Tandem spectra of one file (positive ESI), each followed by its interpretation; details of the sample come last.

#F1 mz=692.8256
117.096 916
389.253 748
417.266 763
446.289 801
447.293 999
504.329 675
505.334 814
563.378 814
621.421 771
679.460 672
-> Reads as inorganic or metal-containing ion. This scan alone may not settle the call. tR 10.6 min.

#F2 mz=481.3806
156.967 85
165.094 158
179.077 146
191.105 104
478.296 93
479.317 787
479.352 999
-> Reads as siloxane background ion. This scan alone may not settle the call. tR 8.1 min.

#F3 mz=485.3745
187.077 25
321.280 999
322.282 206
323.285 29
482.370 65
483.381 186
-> Formula candidates: C28H54O4P+ (70% of fragment height); C23H54N2O6P+ (70% of fragment height). Top candidate: [M+H]+ of C28H53O4P. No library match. tR 8.1 min.

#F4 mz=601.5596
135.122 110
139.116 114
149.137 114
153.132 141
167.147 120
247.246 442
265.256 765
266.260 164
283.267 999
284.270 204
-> Formula candidates: C40H73O3+ (42% of fragment height). Top candidate: [M+H]+ of C40H72O3. If C40H73O3+: main product ions: 283.267 C18H35O2+, 265.256 C18H33O+, 247.246 C18H31+. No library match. tR 7.3 min.

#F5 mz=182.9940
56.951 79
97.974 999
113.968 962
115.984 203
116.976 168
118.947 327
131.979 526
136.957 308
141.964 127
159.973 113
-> Reads as inorganic or metal-containing ion. tR 12.5 min.

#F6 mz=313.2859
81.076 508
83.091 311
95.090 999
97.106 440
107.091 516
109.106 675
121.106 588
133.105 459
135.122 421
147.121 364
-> Tentative composition C18H37N2O2+. Some main peaks are unassigned, so the spectrum may be mixed. tR 7.8 min.

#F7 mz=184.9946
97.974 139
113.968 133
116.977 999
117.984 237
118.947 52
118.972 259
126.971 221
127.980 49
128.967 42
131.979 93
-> Reads as inorganic or metal-containing ion. tR 12.4 min.

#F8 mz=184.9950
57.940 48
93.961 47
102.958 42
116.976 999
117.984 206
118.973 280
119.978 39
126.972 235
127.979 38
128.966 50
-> Reads as inorganic or metal-containing ion. tR 12.3 min.

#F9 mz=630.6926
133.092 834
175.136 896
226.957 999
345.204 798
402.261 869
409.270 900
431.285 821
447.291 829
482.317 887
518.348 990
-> Reads as inorganic or metal-containing ion. This scan alone may not settle the call. tR 11.6 min.

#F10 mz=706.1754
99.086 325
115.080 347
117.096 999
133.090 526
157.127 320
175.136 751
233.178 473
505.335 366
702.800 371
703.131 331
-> Formula candidates: C33H38BrFNO10+ (59% of fragment height). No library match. tR 9.7 min.

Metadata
Organism or sample type: Mus musculus
Acquired on: impact
Preparation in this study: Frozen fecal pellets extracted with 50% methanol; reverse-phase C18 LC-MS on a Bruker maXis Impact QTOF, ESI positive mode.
This injection: infection phase: post; time: day 49 post-infection; latitude and longitude as deposited: 32.84 N, 117.26 W; method: LC-MS C18 positive ESI, maXis Impact; material: feces; extract: 50% methanol; treatment: Trypanosoma cruzi infection (CL+Luc); health: Chagas disease (infected)
Repository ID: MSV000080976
